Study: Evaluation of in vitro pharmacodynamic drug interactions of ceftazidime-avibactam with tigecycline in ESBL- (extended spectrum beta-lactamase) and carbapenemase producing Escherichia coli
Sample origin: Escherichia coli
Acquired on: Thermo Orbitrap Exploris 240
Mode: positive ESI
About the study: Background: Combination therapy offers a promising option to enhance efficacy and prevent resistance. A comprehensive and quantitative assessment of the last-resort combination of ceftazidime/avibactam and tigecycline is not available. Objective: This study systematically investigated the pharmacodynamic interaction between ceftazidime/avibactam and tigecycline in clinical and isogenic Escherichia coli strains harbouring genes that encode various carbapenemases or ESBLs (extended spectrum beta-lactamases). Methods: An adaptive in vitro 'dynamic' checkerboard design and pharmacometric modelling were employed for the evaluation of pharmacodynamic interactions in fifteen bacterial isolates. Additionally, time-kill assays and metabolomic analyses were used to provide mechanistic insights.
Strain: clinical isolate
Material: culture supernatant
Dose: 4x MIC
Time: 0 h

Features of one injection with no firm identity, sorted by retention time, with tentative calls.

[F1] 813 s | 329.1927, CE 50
strong (>30%): 70.0650 [C4H8N+]
medium (5-30%): 84.0806 [C5H10N+] 115.0869 [C5H11N2O+] 175.1193 [C6H15N4O2+] 254.1628 312.1656 [C13H22N5O4+ (loss of NH3)] 329.1927 [precursor]
weak (<5%): 52.9148 88.0532 173.0923 [C7H13N2O3+]
ID: Tentatively Pro-Arg-Gly, NC(N)=NCCCC(NC(=O)C1CCCN1)C(=O)NCC(=O)O or a related isomer (C13H24N6O4, [M+H]+). (p = 0.67).
Structure candidates for C13H24N6O4 [M+H]+, most likely first: 0.67 Pro-Arg-Gly, NC(N)=NCCCC(NC(=O)C1CCCN1)C(=O)NCC(=O)O | 0.33 something else

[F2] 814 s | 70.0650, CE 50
strong (>30%): 70.0650 [precursor]
weak (<5%): 43.0541 [C3H7+ (loss of HCN)] 68.0492
ID: The ion is C4H8N+. May be an in-source fragment. (p = 0.99)

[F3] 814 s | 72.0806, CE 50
strong (>30%): 55.0541 [C4H7+ (loss of NH3)] 72.0806 [precursor]
medium (5-30%): 57.0572
weak (<5%): 42.0335 44.0493 53.0385 56.0491
ID: The ion is C4H10N+. (p = 1.00)

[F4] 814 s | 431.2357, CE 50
strong (>30%): 70.0648 [C4H8N+] 84.0810 [C5H10N+] 112.0866 [C5H10N3+]
medium (5-30%): 70.0610 107.8632 169.1080 [C7H13N4O+] 431.2367 [precursor]
ID: Ion formula probably C16H31N8O6+. This spectrum alone may not be enough to confirm it. (p = 0.70)

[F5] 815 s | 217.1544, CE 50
strong (>30%): 72.0805 [C4H10N+]
medium (5-30%): 55.0540 [C4H7+] 70.0651 [C4H8N+]
ID: Likely formula C10H20N2O3 ([M+H]+, ion C10H21N2O3+). (p = 0.97).
Structure candidates for C10H20N2O3 [M+H]+, most likely first: 0.15 Valylvaline, CC(C)C(N)C(=O)NC(C(=O)O)C(C)C | 0.85 something else

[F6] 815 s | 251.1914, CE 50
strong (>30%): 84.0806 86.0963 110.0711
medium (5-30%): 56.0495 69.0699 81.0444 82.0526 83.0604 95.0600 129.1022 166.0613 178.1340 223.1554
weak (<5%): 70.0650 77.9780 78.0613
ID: Low-mass fragments fit 86.0963 C5H12N+. Commonly read as 86.0963 (leucine or isoleucine immonium), though other structures fit. No confident formula. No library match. The spectrum may be mixed.

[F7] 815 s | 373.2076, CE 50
strong (>30%): 70.0650 [C4H8N+] 84.0807 [C5H10N+] 129.1018 [C6H13N2O+]
medium (5-30%): 69.9059 86.0964 [C5H12N+] 111.0320 113.9334 116.0703 [C5H10NO2+]
ID: Ion formula probably C16H29N4O6+. (p = 0.85)

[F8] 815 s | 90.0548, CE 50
strong (>30%): 44.0494 [C2H6N+ (loss of CH2O2)]
medium (5-30%): 90.0546 [precursor]
weak (<5%): 72.0807
ID: Tentatively Alanine, CC(N)C(=O)O (C3H7NO2, [M+H]+). (p = 0.51).
Structure candidates for C3H7NO2 [M+H]+, most likely first: 0.51 Alanine, CC(N)C(=O)O | 0.13 Sarcosine, CNCC(=O)O | 0.36 something else

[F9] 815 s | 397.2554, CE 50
strong (>30%): 84.0806 [C5H10N+] 110.0710 [C5H8N3+] 156.0765 [C6H10N3O2+]
medium (5-30%): 86.0960 [C5H12N+] 95.0601 [C5H7N2+] 129.1020 [C6H13N2O+] 269.1605 [C12H21N4O3+]
weak (<5%): 56.0495 69.0696 81.0452 83.0603 [C4H7N2+] 93.0448 101.1072 110.1037 112.0866 152.1429 197.1639 224.1740 251.1507
ID: Tentatively CC(C)CC(NC(=O)C(Cc1cnc[nH]1)NC(=O)C(N)CCCCN)C(=O)O or a related isomer (C18H32N6O4, [M+H]+). (p = 0.53)

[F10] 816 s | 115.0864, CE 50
strong (>30%): 70.0650 [C4H8N+ (loss of CH3NO)]
medium (5-30%): 115.0862 [precursor]
weak (<5%): 69.5803 77.2459 93.5995
ID: The ion is C5H11N2O+. This scan alone may not settle the call. (p = 0.98).
Structure candidates, most likely first: 0.30 Ornithine, NCCCC(N)C(=O)O as [M+H-H2O]+ | 0.07 prolinamide, NC(=O)C1CCCN1 as [M+H]+ | 0.04 3-aminopiperidin-2-one, NC1CCCNC1=O as [M+H]+ | 0.59 something else

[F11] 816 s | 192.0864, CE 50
strong (>30%): 56.0494 [C3H6N+] 57.0335 [C3H5O+] 105.0703 105.0957 146.0812 [C6H12NO3+ (loss of CH2O2)] 146.0952
medium (5-30%): 146.8540
ID: Likely formula C7H13NO5 ([M+H]+, ion C7H14NO5+). Class: Carboxylic acids and derivatives. (p = 0.76).
Structure candidates for C7H13NO5 [M+H]+, most likely first: 0.09 CC(NC(C(=O)O)C(C)O)C(=O)O | 0.09 N-lactoylthreonine, CC(O)C(=O)NC(C(=O)O)C(C)O | 0.07 2-amino-4-(2-hydroxypropanoyloxy)butanoic acid, CC(O)C(=O)OCCC(N)C(=O)O | 0.04 2-amino-3-(2-hydroxypropanoyloxy)butanoic acid, CC(O)C(=O)OC(C)C(N)C(=O)O | 0.71 something else

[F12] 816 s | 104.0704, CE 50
strong (>30%): 56.0494 [C3H6N+ (loss of CH4O2)] 61.0106
medium (5-30%): 57.0335 [C3H5O+ (loss of CH5NO)] 58.0651 [C3H8N+ (loss of CH2O2)] 87.0440 [C4H7O2+ (loss of NH3)] 104.0708 [precursor]
weak (<5%): 45.0334 [C2H5O+ (loss of C2H5NO)] 69.0332 74.0598 [C3H8NO+ (loss of CH2O)] 86.0601
ID: Likely formula C4H9NO2 ([M+H]+, ion C4H10NO2+). (p = 0.86).
Structure candidates for C4H9NO2 [M+H]+, most likely first: 0.11 (3-aminooxetan-3-yl)methanol, NC1(CO)COC1 | 0.89 something else

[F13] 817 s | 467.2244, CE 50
strong (>30%): 58.0652 [C3H8N+] 84.0806 [C5H10N+]
medium (5-30%): 56.0498 [C3H6N+] 70.0650 [C4H8N+] 82.0654 [C5H8N+] 91.0543 [C7H7+] 95.0607 [C5H7N2+] 110.0963 [C7H12N+] 173.1281 [C8H17N2O2+] 319.1654 391.8152 397.7910
ID: Tentatively Arg-Glu-Tyr, NC(N)=NCCCC(N)C(=O)NC(CCC(=O)O)C(=O)NC(Cc1ccc(O)cc1)C(=O)O or a related isomer (C20H30N6O7, [M+H]+). Class: Polypeptides. This scan alone may not settle the call. (p = 0.52).
Structure candidates for C20H30N6O7 [M+H]+, most likely first: 0.21 Arg-Glu-Tyr, NC(N)=NCCCC(N)C(=O)NC(CCC(=O)O)C(=O)NC(Cc1ccc(O)cc1)C(=O)O | 0.03 Glu-Arg-Tyr, NC(N)=NCCCC(NC(=O)C(N)CCC(=O)O)C(=O)NC(Cc1ccc(O)cc1)C(=O)O | 0.76 something else

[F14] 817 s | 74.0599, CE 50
strong (>30%): 56.0494 [C3H6N+ (loss of H2O)] 57.0334 [C3H5O+ (loss of NH3)] 74.0599 [precursor]
weak (<5%): 42.8645 46.0649 [C2H8N+ (loss of CO)] 48.9714 49.4579 71.9440
ID: The ion is C3H8NO+. May be an in-source fragment. (p = 1.00)

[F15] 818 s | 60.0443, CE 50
strong (>30%): 60.0443 [precursor]
medium (5-30%): 42.0337 [C2H4N+ (loss of H2O)] 43.0178 [C2H3O+ (loss of NH3)]
ID: The ion is C2H6NO+. May be an in-source fragment. (p = 1.00)

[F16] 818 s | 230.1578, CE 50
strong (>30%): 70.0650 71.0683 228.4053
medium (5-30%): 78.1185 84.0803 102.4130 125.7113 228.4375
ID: The ion is C11H21N2O3+. The selected precursor is its M+1 isotope peak.

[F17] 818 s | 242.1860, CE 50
strong (>30%): 84.0806 [C5H10N+] 86.0964 [C5H12N+] 141.1026 [C7H13N2O+] 225.1611
medium (5-30%): 75.9577 85.0397 [C3H5N2O+] 110.0707 [C5H8N3+] 112.0759 [C6H10NO+] 113.1074 [C6H13N2+] 129.1020 [C6H13N2O+] 197.1650 [C11H21N2O+ (loss of CH3NO)]
ID: Likely formula C12H23N3O2 ([M+H]+, ion C12H24N3O2+). (p = 0.74).
Structure candidates for C12H23N3O2 [M+H]+, most likely first: 0.24 3-(4-aminobutyl)-6-(2-methylpropyl)piperazine-2,5-dione, CC(C)CC1NC(=O)C(CCCCN)NC1=O | 0.04 3-(4-aminobutyl)-6-[(2S)-butan-2-yl]piperazine-2,5-dione, CCC(C)C1NC(=O)C(CCCCN)NC1=O (in silico) | 0.72 something else

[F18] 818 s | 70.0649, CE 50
strong (>30%): 70.0650 [precursor]
weak (<5%): 41.0385 [C3H5+ (loss of CH3N)] 43.0542 [C3H7+ (loss of HCN)] 68.0494
ID: The ion is C4H8N+. (p = 0.99)

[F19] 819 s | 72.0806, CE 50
strong (>30%): 55.0541 [C4H7+ (loss of NH3)] 72.0806 [precursor]
medium (5-30%): 57.0571
weak (<5%): 44.0492 53.0384 56.0494
ID: The ion is C4H10N+. (p = 1.00)
